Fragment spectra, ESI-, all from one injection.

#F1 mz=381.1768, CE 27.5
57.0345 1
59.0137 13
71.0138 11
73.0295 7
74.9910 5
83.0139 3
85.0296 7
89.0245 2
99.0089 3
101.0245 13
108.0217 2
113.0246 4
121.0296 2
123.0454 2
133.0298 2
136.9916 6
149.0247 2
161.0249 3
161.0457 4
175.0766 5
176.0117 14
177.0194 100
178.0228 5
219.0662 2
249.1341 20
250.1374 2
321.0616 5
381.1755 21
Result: Best ion formula, uncertain: C16H29O10-.
Possible structures for C16H30O10 [M-H]- (probability): CCCCCOC1OC(COC2OCC(O)(CO)C2O)C(O)C(O)C1O: 0.14 | CCC(C)COC1OC(COC2OC(CO)C(O)C2O)C(O)C(O)C1O: 0.03 | other: 0.83
Assigned peaks: 59.0137 C2H3O2- | 71.0138 C3H3O2- | 73.0295 C3H5O2- | 85.0296 C4H5O2- | 101.0245 C4H5O3- | 113.0246 C5H5O3- | 161.0457 C6H9O5- | 175.0766 C11H11O2- | 177.0194 C9H5O4- | 249.1341 C11H21O6- | 381.1755 precursor

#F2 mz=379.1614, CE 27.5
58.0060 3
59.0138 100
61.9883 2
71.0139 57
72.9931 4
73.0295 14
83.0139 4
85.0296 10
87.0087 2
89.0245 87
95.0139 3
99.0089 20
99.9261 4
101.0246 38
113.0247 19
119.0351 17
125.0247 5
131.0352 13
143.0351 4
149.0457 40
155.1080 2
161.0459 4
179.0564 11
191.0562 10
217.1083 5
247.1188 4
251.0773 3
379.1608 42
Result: [M-H]- of C16H28O10; a weak lead is 3-Methyl-3-butenyl apiosyl-(1->6)-glucoside, C=C(C)CCOC1OC(COC2OCC(O)(CO)C2O)C(O)C(O)C1O or something close to it.
Possible structures for C16H28O10 [M-H]- (probability): 3-Methyl-3-butenyl apiosyl-(1->6)-glucoside, C=C(C)CCOC1OC(COC2OCC(O)(CO)C2O)C(O)C(O)C1O: 0.10 | other: 0.90
Assigned peaks: 59.0138 C2H3O2- | 71.0139 C3H3O2- | 73.0295 C3H5O2- | 85.0296 C4H5O2- | 89.0245 C3H5O3- | 99.0089 C4H3O3- | 101.0246 C4H5O3- | 113.0247 C5H5O3- | 119.0351 C4H7O4- | 125.0247 C6H5O3- | 131.0352 C5H7O4- | 149.0457 C5H9O5- | 161.0459 C6H9O5- | 179.0564 C6H11O6- | 191.0562 C7H11O6- | 217.1083 C10H17O5- | 247.1188 C11H19O6- | 379.1608 precursor

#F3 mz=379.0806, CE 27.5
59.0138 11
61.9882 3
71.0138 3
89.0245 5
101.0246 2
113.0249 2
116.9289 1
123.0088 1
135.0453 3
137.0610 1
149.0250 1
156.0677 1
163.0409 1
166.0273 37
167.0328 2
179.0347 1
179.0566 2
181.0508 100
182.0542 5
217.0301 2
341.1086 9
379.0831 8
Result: Low-mass fragments fit 59.0138 C2H3O2-. Candidate ion formulas, none certain: C13H19N2O9S- 0.23. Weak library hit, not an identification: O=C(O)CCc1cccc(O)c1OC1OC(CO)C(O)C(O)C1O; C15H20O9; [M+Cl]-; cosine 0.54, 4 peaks.

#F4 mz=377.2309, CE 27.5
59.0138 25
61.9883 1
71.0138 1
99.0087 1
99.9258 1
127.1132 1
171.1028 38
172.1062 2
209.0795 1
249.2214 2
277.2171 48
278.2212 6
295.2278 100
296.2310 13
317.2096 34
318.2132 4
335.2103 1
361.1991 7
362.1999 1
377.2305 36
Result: Precursor loses C2H4O2 to 317.2096. Low-mass fragments fit 171.1028 C9H15O3-, 59.0138 C2H3O2-.

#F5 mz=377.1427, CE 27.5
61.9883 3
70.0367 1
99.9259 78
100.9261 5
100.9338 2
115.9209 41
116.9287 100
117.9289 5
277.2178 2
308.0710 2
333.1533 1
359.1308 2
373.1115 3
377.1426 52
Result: Probably not a sample metabolite as such: iron adduct ion, FeC16H32NO3Cl-.

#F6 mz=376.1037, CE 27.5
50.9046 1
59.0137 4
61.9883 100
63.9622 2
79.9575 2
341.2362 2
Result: Candidate ion formulas, none certain: C18H18NO8- 0.86.

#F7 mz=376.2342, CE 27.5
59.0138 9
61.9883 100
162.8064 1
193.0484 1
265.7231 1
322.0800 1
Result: Best ion formula, uncertain: C18H34NO7-.
Assigned peaks: 59.0138 C2H3O2-

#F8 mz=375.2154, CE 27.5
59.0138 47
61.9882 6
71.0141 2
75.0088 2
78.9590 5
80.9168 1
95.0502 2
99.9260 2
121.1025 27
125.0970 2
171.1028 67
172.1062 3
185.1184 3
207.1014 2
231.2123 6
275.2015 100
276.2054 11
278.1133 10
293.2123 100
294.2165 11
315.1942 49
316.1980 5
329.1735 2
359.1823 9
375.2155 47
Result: Precursor loses C2H4O2 to 315.1942. Low-mass fragments fit 171.1028 C9H15O3-, 121.1025 C9H13-, 59.0138 C2H3O2-.

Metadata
Source given for the study: Coriandrum sativum
MS platform: Q Exactive
Data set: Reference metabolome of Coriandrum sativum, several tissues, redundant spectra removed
